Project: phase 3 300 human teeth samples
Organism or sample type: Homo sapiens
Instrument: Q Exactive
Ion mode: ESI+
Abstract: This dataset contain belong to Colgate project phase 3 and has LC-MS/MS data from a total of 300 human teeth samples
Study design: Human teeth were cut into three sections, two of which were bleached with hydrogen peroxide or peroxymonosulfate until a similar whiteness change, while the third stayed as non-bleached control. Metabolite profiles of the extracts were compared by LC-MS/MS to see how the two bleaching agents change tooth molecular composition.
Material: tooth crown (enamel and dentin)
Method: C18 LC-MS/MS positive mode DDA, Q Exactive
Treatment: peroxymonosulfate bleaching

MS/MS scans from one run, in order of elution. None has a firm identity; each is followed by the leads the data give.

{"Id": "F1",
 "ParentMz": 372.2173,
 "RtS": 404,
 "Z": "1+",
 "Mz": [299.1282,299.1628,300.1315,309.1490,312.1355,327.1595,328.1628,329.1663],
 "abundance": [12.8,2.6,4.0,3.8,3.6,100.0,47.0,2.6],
 "ion": ["C18H19O4+ loss of C4H11N","","","","","C20H23O4+ loss of C2H7N","",""]}
ID: Ion formula probably C22H30NO4+.

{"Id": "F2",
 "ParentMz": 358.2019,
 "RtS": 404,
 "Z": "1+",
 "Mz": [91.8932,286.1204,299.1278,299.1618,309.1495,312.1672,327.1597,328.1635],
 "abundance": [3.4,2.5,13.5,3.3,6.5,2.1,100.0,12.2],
 "ion": ["","","C18H19O4+ loss of C3H9N","","C20H21O3+ loss of CH7NO","","C20H23O4+ loss of CH5N",""]}
ID: Ion formula probably C21H28NO4+.

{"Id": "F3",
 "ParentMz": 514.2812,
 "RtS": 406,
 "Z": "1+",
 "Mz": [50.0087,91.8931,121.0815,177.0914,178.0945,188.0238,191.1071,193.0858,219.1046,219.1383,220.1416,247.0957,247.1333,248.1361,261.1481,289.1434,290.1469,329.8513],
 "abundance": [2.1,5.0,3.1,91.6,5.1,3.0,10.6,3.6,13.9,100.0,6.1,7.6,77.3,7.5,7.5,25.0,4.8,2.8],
 "ion": ["","","","C11H13O2+","","","C12H15O2+","","C16H13N+•","C14H19O2+","","","C15H19O3+","","","C17H21O4+","",""]}
ID: Ion formula probably C29H40NO7+.
Possible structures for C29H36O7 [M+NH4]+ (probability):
- CCCc1c(OCCCOc2ccc(C(C)=O)c(O)c2CC2CC2)ccc2c1OC(C(=O)OC)CC2 (4%)
- C=CCc1c(OCCCOc2ccc3c(c2CCC)OC(C(=O)OC)CC3)ccc(C(C)=O)c1OC (4%)
- CCCc1c(OCCCOc2ccc(C(C)=O)c(OC)c2CC2CC2)ccc2c1OC(C(=O)O)CC2 (3%)
- something else (89%)

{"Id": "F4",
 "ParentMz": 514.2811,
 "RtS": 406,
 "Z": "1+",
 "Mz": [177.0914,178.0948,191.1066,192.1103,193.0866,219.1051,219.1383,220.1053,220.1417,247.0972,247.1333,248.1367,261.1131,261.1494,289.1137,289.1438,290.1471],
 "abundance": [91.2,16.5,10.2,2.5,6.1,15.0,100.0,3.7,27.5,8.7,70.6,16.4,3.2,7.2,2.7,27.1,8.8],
 "ion": ["C11H13O2+","","C12H15O2+","","C11H13O3+","C16H13N+•","C14H19O2+","","","C14H15O4+","C15H19O3+","","","C16H21O3+","","C17H21O4+",""]}
ID: [M+NH4]+ of C29H36O7; probably C=C(C)C(=O)OCCOCCOc1ccc(C(C)(C)c2ccc(OCCOC(=O)C(=C)C)cc2)cc1 or a near isomer. This scan alone may not settle the call.
Possible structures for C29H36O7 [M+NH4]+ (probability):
- C=C(C)C(=O)OCCOCCOc1ccc(C(C)(C)c2ccc(OCCOC(=O)C(=C)C)cc2)cc1 (36%)
- something else (64%)

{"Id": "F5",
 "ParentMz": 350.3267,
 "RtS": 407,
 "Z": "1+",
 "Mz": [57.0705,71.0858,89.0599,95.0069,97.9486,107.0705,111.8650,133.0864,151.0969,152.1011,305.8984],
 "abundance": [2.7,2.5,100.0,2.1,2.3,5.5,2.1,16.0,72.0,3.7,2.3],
 "ion": ["","","","","","C4H11O3+","","","C6H15O4+ loss of C13H29N","",""]}
ID: Tentatively 2-[2-(2-tridecoxyethoxy)ethoxy]ethanol, CCCCCCCCCCCCCOCCOCCOCCO or a related isomer (C19H40O4, [M+NH4]+).
Possible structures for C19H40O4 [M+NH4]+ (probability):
- 2-[2-(2-tridecoxyethoxy)ethoxy]ethanol, CCCCCCCCCCCCCOCCOCCOCCO (50%)
- 2-[2-(2-tridecan-2-yloxyethoxy)ethoxy]ethanol, CCCCCCCCCCCC(C)OCCOCCOCCO (9%)
- something else (41%)

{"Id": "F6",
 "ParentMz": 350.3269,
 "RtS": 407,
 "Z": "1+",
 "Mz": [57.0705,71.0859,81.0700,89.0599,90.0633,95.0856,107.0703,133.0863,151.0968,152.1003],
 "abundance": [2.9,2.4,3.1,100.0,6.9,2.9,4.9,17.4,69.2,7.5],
 "ion": ["","","","","","","C4H11O3+","","C6H15O4+ loss of C13H29N",""]}
ID: Tentatively 2-[2-(2-tridecoxyethoxy)ethoxy]ethanol, CCCCCCCCCCCCCOCCOCCOCCO or a related isomer (C19H40O4, [M+NH4]+). Class: Organooxygen compounds.
Possible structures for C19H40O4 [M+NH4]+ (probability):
- 2-[2-(2-tridecoxyethoxy)ethoxy]ethanol, CCCCCCCCCCCCCOCCOCCOCCO (50%)
- 2-[2-(2-tridecan-2-yloxyethoxy)ethoxy]ethanol, CCCCCCCCCCCC(C)OCCOCCOCCO (9%)
- something else (41%)

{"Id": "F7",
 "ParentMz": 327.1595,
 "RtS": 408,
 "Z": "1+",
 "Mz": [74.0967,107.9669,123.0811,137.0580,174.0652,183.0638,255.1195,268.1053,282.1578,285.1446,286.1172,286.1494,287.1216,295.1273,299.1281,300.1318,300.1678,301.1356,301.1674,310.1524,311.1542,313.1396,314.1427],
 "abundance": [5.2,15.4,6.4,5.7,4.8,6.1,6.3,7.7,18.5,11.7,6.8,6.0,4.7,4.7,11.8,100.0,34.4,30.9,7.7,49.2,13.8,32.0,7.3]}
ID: Likely metal adduct ion.

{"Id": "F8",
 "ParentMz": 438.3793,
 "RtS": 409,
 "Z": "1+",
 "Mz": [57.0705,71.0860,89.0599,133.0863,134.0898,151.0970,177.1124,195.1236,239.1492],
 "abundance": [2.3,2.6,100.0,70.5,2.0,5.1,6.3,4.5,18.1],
 "ion": ["","","","","","C6H15O4+","","C8H19O5+","C10H23O6+ loss of C13H29N"]}
ID: C23H52NO6+; most likely C23H48O6 as [M+NH4]+. No structure assigned.
Possible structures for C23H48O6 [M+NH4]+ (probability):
- 2-[2-[2-[2-(2-tridecoxyethoxy)ethoxy]ethoxy]ethoxy]ethanol, CCCCCCCCCCCCCOCCOCCOCCOCCOCCO (13%)
- CCCCCCCCCCCC(C)OCCOCCOCCOCCOCCO (in silico) (8%)
- CCCCCCCC(CCCCC)OCCOCCOCCOCCOCCO (3%)
- something else (76%)

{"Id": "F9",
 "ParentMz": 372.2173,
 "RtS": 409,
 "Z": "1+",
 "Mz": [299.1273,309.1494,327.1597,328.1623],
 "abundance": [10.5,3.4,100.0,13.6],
 "ion": ["","","C20H23O4+ loss of C2H7N",""]}
ID: Ion formula probably C22H30NO4+.

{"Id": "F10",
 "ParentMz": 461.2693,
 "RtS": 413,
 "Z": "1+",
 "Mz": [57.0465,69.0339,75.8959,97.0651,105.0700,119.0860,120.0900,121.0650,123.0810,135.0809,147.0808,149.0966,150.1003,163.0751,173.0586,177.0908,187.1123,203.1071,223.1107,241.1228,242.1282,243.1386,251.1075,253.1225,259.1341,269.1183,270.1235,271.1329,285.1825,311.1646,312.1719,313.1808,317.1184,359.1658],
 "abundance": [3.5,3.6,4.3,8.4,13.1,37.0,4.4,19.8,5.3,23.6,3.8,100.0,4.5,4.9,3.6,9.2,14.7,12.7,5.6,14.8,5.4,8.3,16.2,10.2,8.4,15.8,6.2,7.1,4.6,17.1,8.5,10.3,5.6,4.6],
 "ion": ["","","","C6H9O+","C8H9+","C9H11+","","C8H9O+","","C9H11O+","","C10H13O+","","C10H11O2+","","C11H13O2+","C13H15O+","C13H15O2+","","C16H17O2+","","C16H19O2+","C17H15O2+","C17H17O2+","C16H19O3+","C17H17O3+ loss of C13H20O","","C17H19O3+ loss of C13H18O","","C20H23O3+ loss of C10H14O","","C20H25O3+ loss of C10H12O","C21H17O3+ loss of C9H20O","C24H23O3+ loss of C6H14O"]}
ID: Ion formula probably C30H37O4+.

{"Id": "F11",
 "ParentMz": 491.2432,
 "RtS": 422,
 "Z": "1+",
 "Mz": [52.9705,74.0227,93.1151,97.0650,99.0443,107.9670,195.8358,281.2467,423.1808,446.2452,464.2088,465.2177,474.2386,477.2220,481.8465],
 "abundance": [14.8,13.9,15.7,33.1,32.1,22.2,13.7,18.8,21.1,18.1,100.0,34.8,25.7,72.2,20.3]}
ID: Neutral losses: C5H8 to 423.1808. Small ions: 99.0443 C5H7O2+, 97.0650 C6H9O+.

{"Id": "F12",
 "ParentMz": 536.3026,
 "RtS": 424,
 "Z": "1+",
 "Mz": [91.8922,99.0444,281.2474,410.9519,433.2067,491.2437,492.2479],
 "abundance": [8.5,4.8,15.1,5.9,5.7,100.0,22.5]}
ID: Candidate ion formulas, none certain: C32H42NO6+, score 0.13.

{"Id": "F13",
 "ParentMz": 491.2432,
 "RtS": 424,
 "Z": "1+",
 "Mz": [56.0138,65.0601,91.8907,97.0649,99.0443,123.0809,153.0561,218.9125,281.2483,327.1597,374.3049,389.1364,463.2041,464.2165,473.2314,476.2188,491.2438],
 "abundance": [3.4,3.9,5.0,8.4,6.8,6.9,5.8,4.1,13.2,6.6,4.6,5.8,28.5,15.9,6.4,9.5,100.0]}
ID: Small ions: 99.0443 C5H7O2+, 97.0649 C6H9O+, 56.0138 C2H2NO+.

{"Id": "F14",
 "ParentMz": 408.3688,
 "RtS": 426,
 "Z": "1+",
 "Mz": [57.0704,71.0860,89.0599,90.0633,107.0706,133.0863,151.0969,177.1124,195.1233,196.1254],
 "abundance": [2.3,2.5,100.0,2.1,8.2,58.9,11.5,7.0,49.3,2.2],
 "ion": ["","","","","C4H11O3+","","C6H15O4+","","C8H19O5+",""]}
ID: Tentatively 2-[2-[2-(2-tetradecoxyethoxy)ethoxy]ethoxy]ethanol, CCCCCCCCCCCCCCOCCOCCOCCOCCO or a related isomer (C22H46O5, [M+NH4]+).
Possible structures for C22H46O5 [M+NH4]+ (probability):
- 2-[2-[2-(2-tetradecoxyethoxy)ethoxy]ethoxy]ethanol, CCCCCCCCCCCCCCOCCOCCOCCOCCO (65%)
- something else (35%)

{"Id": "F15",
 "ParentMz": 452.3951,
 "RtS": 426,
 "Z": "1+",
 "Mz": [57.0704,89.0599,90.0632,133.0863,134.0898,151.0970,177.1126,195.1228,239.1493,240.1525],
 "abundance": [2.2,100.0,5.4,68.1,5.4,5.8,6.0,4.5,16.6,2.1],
 "ion": ["","","","","","C6H15O4+","","C8H19O5+","C10H23O6+",""]}
ID: [M+NH4]+ of C24H50O6; probably CCCCCCCCCCCCCCOCCOCCOCCOCCOCCO or a near isomer.
Possible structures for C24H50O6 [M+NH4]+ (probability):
- CCCCCCCCCCCCCCOCCOCCOCCOCCOCCO (74%)
- something else (26%)

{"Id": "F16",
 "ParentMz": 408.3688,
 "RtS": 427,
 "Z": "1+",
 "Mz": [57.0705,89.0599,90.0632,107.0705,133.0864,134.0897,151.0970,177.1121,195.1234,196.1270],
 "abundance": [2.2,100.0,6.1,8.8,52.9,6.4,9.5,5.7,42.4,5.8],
 "ion": ["","","","C4H11O3+","","","C6H15O4+","","C8H19O5+",""]}
ID: Tentatively 2-[2-[2-(2-tetradecoxyethoxy)ethoxy]ethoxy]ethanol, CCCCCCCCCCCCCCOCCOCCOCCOCCO or a related isomer (C22H46O5, [M+NH4]+). Class: Organooxygen compounds.
Possible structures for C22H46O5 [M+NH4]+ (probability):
- 2-[2-[2-(2-tetradecoxyethoxy)ethoxy]ethoxy]ethanol, CCCCCCCCCCCCCCOCCOCCOCCOCCO (65%)
- something else (35%)
